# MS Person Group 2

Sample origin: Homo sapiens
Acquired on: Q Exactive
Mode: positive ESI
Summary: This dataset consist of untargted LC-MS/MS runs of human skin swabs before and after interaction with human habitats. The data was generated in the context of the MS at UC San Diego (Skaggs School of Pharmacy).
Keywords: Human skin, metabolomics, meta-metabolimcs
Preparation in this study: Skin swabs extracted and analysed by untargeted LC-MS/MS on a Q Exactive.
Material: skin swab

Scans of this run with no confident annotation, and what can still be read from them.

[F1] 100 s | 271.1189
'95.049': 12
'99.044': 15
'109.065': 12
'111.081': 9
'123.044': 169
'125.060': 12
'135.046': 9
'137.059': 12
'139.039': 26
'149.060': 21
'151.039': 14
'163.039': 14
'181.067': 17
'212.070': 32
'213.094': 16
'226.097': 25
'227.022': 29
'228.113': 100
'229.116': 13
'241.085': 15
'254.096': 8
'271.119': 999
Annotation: Precursor loses HNCO to 228.113, CH3NO to 226.097. Tentative formulas, best first: C14H15N4O2+ (66% of fragment height). Top candidate: [M+H]+ of C14H14N4O2. Assuming C14H15N4O2+: fragments: 228.113 C13H14N3O+, 226.097 C13H12N3O+, 212.070 C13H10NO2+, 149.060 C9H9O2+, 137.059 C8H9O2+, 125.060 C7H9O2+, 123.044 C7H7O2+, 111.081 C7H11O+, 109.065 C7H9O+, 99.044 C5H7O2+, 95.049 C6H7O+. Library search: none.

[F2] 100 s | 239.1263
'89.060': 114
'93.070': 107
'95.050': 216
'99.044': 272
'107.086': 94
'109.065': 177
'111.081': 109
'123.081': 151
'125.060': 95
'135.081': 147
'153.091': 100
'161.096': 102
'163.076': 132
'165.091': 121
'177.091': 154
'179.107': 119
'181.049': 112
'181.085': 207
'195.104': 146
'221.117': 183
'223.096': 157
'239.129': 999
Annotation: Best ion formula, uncertain: C13H19O4+. This spectrum alone may not be enough to confirm it.
Assigned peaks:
  239.129 = precursor
  221.117 = C13H17O3+ (loss of H2O)
  181.085 = C10H13O3+ (loss of C3H6O)
  181.049 = C9H9O4+ (loss of C4H10)
  179.107 = C11H15O2+ (loss of C2H4O2)
  177.091 = C11H13O2+ (loss of C2H6O2)
  165.091 = C10H13O2+ (loss of C3H6O2)
  163.076 = C10H11O2+ (loss of C3H8O2)
  161.096 = C11H13O+ (loss of C2H6O3)
  153.091 = C9H13O2+ (loss of C4H6O2)
  125.060 = C7H9O2+
  111.081 = C7H11O+
  109.065 = C7H9O+
  107.086 = C8H11+
  99.044 = C5H7O2+
  95.050 = C6H7O+
  93.070 = C7H9+
  89.060 = C4H9O2+

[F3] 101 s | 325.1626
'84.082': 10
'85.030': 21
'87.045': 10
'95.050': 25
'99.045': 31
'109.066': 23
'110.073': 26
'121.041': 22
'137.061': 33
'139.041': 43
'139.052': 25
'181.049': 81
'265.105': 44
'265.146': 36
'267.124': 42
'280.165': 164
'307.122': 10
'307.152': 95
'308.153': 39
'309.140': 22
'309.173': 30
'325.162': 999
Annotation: C15H26NaO6+; most likely C15H26O6 as [M+Na]+. No structure assigned.

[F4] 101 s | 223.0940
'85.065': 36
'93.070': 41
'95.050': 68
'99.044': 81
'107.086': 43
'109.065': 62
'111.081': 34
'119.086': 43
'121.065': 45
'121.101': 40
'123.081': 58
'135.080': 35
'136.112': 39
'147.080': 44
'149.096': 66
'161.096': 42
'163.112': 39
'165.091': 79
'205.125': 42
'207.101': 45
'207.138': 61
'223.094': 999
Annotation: C10H16NaO4+; most likely C10H16O4 as [M+Na]+. No structure assigned.
Assigned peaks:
  223.094 = precursor
  165.091 = C10H13O2+ (loss of H3NaO2)
  149.096 = C10H13O+ (loss of H3NaO3)
  147.080 = C10H11O+ (loss of H5NaO3)
  121.065 = C8H9O+
  119.086 = C9H11+
  111.081 = C7H11O+
  109.065 = C7H9O+
  107.086 = C8H11+
  99.044 = C5H7O2+
  95.050 = C6H7O+
  93.070 = C7H9+
  85.065 = C5H9O+

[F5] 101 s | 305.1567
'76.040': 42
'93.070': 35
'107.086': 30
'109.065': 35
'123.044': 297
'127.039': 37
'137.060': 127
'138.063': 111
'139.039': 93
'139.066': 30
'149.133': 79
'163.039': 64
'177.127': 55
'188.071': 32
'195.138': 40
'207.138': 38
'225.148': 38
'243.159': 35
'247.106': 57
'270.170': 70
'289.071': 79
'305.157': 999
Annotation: Tentatively Hexaethylene glycol, OCCOCCOCCOCCOCCOCCO (C12H26O7, [M+Na]+). Another ion of the same compound would help confirm this.
Assigned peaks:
  305.157 = precursor
  149.133 = C11H17+
  139.039 = C7H7O3+
  137.060 = C8H9O2+
  127.039 = C6H7O3+
  123.044 = C7H7O2+
  109.065 = C7H9O+
  107.086 = C8H11+
  93.070 = C7H9+

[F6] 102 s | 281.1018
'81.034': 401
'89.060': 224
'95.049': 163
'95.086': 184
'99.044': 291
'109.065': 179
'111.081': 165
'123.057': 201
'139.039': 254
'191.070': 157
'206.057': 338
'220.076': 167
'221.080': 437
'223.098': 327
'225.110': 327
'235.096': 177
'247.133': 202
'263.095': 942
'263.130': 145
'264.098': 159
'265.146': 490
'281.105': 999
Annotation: C14H17O6+; most likely C14H16O6 as [M+H]+. No structure assigned.

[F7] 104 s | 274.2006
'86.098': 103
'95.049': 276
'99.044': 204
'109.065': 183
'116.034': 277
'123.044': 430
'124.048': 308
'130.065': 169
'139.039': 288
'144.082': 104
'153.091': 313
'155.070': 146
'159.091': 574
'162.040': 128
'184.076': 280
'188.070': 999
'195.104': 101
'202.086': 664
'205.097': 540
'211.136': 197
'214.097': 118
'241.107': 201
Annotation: Low-mass fragments fit 159.091 C10H11N2+, 116.034 C4H6NO3+, 99.044 C5H7O2+. No confident formula. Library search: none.

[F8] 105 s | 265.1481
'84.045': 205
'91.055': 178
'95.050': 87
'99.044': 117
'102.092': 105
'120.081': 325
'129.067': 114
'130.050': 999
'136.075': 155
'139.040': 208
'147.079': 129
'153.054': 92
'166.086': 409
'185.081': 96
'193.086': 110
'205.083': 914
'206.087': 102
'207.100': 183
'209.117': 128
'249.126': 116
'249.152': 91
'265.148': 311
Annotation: Low-mass fragments fit 120.081 C8H10N+, 91.055 C7H7+. No confident formula. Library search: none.

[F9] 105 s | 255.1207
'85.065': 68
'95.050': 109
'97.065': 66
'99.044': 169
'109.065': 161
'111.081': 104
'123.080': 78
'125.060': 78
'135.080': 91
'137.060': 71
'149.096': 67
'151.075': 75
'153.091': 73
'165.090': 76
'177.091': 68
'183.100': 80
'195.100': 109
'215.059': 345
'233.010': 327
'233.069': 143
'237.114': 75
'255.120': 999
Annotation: Precursor loses C2H4O2 to 195.100. Low-mass fragments fit 111.081 C7H11O+, 99.044 C5H7O2+, 97.065 C6H9O+, 85.065 C5H9O+. No confident formula. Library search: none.

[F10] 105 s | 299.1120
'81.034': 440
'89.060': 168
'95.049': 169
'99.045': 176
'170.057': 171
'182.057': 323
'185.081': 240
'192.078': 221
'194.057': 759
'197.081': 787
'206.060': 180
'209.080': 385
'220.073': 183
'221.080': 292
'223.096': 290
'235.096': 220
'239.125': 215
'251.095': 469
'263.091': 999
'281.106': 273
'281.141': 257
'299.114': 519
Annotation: Precursor loses 2 H2O to 263.091, CH2O2 + H2O to 235.096. Low-mass fragments fit 99.045 C5H7O2+, 95.049 C6H7O+, 89.060 C4H9O2+, 81.034 C5H5O+. No confident formula. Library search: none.

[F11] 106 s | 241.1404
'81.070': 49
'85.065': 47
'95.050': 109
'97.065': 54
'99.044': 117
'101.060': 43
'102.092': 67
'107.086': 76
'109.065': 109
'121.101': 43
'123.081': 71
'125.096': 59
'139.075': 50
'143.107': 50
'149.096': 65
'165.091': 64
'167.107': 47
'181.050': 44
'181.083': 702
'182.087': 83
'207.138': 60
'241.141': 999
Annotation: Best ion formula, uncertain: C11H22NaO4+.
Assigned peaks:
  241.141 = precursor
  181.083 = C8H14NaO3+ (loss of C3H8O)
  167.107 = C10H15O2+ (loss of CH7NaO2)
  149.096 = C10H13O+ (loss of CH9NaO3)
  143.107 = C8H15O2+ (loss of C3H7NaO2)
  139.075 = C8H11O2+
  109.065 = C7H9O+
  107.086 = C8H11+
  101.060 = C5H9O2+
  99.044 = C5H7O2+
  97.065 = C6H9O+
  95.050 = C6H7O+
  85.065 = C5H9O+
  81.070 = C6H9+

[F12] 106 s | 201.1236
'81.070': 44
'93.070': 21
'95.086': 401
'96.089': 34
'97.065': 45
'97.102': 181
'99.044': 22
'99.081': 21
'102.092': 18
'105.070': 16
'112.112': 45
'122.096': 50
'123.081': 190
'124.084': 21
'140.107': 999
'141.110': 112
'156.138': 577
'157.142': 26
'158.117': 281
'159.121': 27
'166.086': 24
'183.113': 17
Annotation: Best ion formula, uncertain: C9H17N2O3+. This spectrum alone may not be enough to confirm it.
Assigned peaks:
  158.117 = C8H16NO2+ (loss of HNCO)
  140.107 = C8H14NO+ (loss of CH3NO2)
  122.096 = C8H12N+ (loss of CH5NO3)
  112.112 = C7H14N+ (loss of C2H3NO3)
  97.102 = C7H13+
  97.065 = C6H9O+
  95.086 = C7H11+
  81.070 = C6H9+

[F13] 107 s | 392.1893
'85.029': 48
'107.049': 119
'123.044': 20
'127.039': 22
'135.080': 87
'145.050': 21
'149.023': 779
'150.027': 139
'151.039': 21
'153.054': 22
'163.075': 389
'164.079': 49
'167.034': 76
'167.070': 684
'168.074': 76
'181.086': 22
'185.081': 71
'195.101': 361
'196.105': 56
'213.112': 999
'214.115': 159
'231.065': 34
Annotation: [M+NH4]+ of C17H26O9; a weak lead is Dihydrosyringin, COc1cc(CCCO)cc(OC)c1OC1OC(CO)C(O)C(O)C1O or something close to it. Class: Organooxygen compounds.
Assigned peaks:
  213.112 = C11H17O4+
  195.101 = C11H15O3+
  185.081 = C9H13O4+
  167.070 = C9H11O3+
  167.034 = C8H7O4+
  163.075 = C10H11O2+
  149.023 = C8H5O3+
  107.049 = C7H7O+
  85.029 = C4H5O2+
Possible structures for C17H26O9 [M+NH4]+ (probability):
  Dihydrosyringin, COc1cc(CCCO)cc(OC)c1OC1OC(CO)C(O)C(O)C1O: 62%
  not listed: 38%

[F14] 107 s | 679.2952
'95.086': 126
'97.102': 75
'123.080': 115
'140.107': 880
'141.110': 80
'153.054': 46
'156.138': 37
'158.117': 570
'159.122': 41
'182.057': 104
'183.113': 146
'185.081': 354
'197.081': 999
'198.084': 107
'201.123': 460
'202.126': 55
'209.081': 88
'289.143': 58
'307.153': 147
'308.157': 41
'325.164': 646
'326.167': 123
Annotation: Low-mass fragments fit 97.102 C7H13+, 95.086 C7H11+. No confident formula. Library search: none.

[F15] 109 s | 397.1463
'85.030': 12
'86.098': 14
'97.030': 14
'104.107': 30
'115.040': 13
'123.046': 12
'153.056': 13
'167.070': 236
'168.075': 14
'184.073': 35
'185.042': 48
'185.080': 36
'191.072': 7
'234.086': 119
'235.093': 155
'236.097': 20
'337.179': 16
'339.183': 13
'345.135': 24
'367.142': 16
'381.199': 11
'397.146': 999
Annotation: C17H26NaO9+; most likely C17H26O9 as [M+Na]+. No structure assigned.
Assigned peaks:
  397.146 = precursor
  235.093 = C11H16NaO4+
  234.086 = C11H15NaO4+•
  185.080 = C9H13O4+
  185.042 = C6H10NaO5+
  184.073 = C9H12O4+•
  167.070 = C9H11O3+
Possible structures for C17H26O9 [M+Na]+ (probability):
  Dihydrosyringin, COc1cc(CCCO)cc(OC)c1OC1OC(CO)C(O)C(O)C1O: 25%
  not listed: 75%

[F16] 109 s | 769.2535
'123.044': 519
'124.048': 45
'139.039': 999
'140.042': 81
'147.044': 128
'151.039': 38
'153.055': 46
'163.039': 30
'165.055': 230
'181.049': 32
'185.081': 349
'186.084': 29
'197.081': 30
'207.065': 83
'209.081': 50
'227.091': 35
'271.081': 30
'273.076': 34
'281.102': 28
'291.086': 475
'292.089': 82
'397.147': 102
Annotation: Best ion formula, uncertain: C35H45O19+.
Assigned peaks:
  291.086 = C15H15O6+
  209.081 = C11H13O4+
  207.065 = C11H11O4+
  185.081 = C9H13O4+
  165.055 = C9H9O3+
  153.055 = C8H9O3+
  147.044 = C9H7O2+
  139.039 = C7H7O3+
  123.044 = C7H7O2+

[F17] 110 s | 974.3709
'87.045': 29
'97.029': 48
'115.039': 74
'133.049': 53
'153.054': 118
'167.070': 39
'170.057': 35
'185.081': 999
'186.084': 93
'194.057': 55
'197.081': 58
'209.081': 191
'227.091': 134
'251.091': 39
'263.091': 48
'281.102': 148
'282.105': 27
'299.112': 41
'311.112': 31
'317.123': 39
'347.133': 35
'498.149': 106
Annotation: Best ion formula, uncertain: C40H64NO26+.
Assigned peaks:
  498.149 = C36H20NO2+
  299.112 = C14H19O7+
  281.102 = C14H17O6+
  263.091 = C14H15O5+
  227.091 = C11H15O5+
  209.081 = C11H13O4+
  197.081 = C10H13O4+
  185.081 = C9H13O4+
  153.054 = C8H9O3+
  133.049 = C5H9O4+
  115.039 = C5H7O3+
  97.029 = C5H5O2+

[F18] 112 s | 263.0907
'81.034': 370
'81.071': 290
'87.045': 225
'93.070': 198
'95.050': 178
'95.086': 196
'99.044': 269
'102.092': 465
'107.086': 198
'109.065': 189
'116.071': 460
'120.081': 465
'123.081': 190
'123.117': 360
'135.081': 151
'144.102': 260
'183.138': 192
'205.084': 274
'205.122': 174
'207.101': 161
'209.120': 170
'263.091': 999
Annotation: Low-mass fragments fit 144.102 C7H14NO2+, 123.117 C9H15+, 120.081 C8H10N+, 116.071 C5H10NO2+, 109.065 C7H9O+, 107.086 C8H11+, 102.092 C5H12NO+, 99.044 C5H7O2+, 95.086 C7H11+, 95.050 C6H7O+, 93.070 C7H9+, 87.045 C4H7O2+, 81.071 C6H9+, 81.034 C5H5O+. No confident formula. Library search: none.

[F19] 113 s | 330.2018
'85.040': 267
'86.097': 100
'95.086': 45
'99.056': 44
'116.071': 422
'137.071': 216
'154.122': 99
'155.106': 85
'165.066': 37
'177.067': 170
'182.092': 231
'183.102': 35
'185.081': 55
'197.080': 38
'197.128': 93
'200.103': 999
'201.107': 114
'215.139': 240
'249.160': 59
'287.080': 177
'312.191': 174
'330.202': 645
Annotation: Best ion formula, uncertain: C15H28N3O5+. A better scan would help confirm this.
Assigned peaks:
  330.202 = precursor
  312.191 = C15H26N3O4+ (loss of H2O)
  249.160 = C14H21N2O2+ (loss of CH7NO3)
  215.139 = C10H19N2O3+
  200.103 = C8H14N3O3+
  197.128 = C10H17N2O2+
  185.081 = C9H13O4+
  182.092 = C8H12N3O2+
  155.106 = C9H15O2+
  154.122 = C9H16NO+
  137.071 = C7H9N2O+
  116.071 = C5H10NO2+
  99.056 = C4H7N2O+
  95.086 = C7H11+
  86.097 = C5H12N+
  85.040 = C3H5N2O+

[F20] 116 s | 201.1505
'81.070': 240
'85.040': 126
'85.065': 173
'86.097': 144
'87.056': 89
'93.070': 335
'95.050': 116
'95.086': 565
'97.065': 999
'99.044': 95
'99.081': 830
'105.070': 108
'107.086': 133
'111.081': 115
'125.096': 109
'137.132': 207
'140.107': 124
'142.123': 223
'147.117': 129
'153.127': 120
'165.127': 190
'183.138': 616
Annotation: Low-mass fragments fit 147.117 C11H15+, 137.132 C10H17+, 111.081 C7H11O+, 99.081 C6H11O+, 99.044 C5H7O2+, 97.065 C6H9O+, 95.086 C7H11+, 85.065 C5H9O+, 81.070 C6H9+. No confident formula. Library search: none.

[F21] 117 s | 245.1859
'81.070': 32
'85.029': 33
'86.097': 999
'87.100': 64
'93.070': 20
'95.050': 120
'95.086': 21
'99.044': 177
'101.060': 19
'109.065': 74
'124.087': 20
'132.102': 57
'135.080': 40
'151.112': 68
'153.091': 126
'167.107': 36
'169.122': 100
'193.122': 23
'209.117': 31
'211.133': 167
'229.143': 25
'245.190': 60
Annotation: [M+H]+ of C12H24N2O3; a weak lead is Leucylleucine, CC(C)CC(N)C(=O)NC(CC(C)C)C(=O)O or something close to it. Class: Carboxylic acids and derivatives.
Assigned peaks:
  169.122 = C10H17O2+ (loss of C2H8N2O)
  153.091 = C9H13O2+ (loss of C3H12N2O)
  151.112 = C10H15O+ (loss of C2H10N2O2)
  132.102 = C6H14NO2+
  109.065 = C7H9O+
  99.044 = C5H7O2+
  95.050 = C6H7O+
  86.097 = C5H12N+
Possible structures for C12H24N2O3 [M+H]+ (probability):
  H-Leu-Ile-OH, CCC(C)C(NC(=O)C(N)CC(C)C)C(=O)O: 6%
  Leucylleucine, CC(C)CC(N)C(=O)NC(CC(C)C)C(=O)O: 5%
  not listed: 89%

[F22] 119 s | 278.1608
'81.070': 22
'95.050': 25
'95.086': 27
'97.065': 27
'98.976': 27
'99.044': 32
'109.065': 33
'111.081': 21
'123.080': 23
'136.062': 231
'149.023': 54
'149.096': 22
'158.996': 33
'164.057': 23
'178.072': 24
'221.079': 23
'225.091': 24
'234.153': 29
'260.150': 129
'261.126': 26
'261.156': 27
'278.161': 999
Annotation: Precursor loses H2O to 260.150. Tentative formulas, best first: C13H20N5O2+ (64% of fragment height). Top candidate: [M+H]+ of C13H19N5O2. Assuming C13H20N5O2+: main product ions: 260.150 C13H18N5O+, 178.072 C7H8N5O+, 164.057 C6H6N5O+, 149.096 C10H13O+, 136.062 C5H6N5+, 111.081 C7H11O+, 109.065 C7H9O+, 99.044 C5H7O2+, 97.065 C6H9O+, 95.086 C7H11+, 95.050 C6H7O+, 81.070 C6H9+. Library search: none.
